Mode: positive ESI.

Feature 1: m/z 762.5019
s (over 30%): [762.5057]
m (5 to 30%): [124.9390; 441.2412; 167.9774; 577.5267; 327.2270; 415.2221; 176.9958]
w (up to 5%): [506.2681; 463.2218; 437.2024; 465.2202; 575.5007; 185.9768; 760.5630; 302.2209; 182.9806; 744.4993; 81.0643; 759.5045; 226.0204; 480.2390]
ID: Unknown. Elutes at 505 s.

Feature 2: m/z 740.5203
s (over 30%): [740.5197 [C39H76NNaO8P+ precursor]; 164.0084 [C2H8NNaO4P+]]
m (5 to 30%): [120.9659; 697.4799 [C37H71NaO8P+ (C2H5N lost)]; 577.5247; 599.4977 [C37H68NaO4+]; 698.4905; 603.5356]
w (up to 5%): [97.1001; 83.0866 [C6H11+]; 195.0009; 163.1503; 239.2383 [C16H31O+]; 433.2305 [C19H39NaO7P+]; 600.5089; 265.2541 [C18H33O+]; 85.1032; 737.4795; 95.0866 [C7H11+]; 121.0999; 123.1180 [C9H15+]; 137.1337 [C10H17+]]
ID: Ion C39H76NNaO8P+, likely [M+Na]+ of C39H76NO8P; structure open. Elutes at 503 s.

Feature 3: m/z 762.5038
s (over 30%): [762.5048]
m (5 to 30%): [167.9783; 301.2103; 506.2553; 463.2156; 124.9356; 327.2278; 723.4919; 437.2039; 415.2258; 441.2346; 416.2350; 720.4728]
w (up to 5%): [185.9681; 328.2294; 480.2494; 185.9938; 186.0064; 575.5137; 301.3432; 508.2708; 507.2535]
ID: Best ion formula, uncertain: C41H74NNaO8P+. Elutes at 507 s.

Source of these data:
Organism or sample type: Escherichia coli
Acquired on: maXis 4G
Preparation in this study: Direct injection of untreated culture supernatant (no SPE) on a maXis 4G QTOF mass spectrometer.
Method: direct injection, maXis 4G
Extract: untreated, no SPE
Material: culture supernatant
Setting: American Gut bloom isolates
Project: AMG Bloom Attack untreated supernatant
Tags: bloom, bacteria, cultures
MassIVE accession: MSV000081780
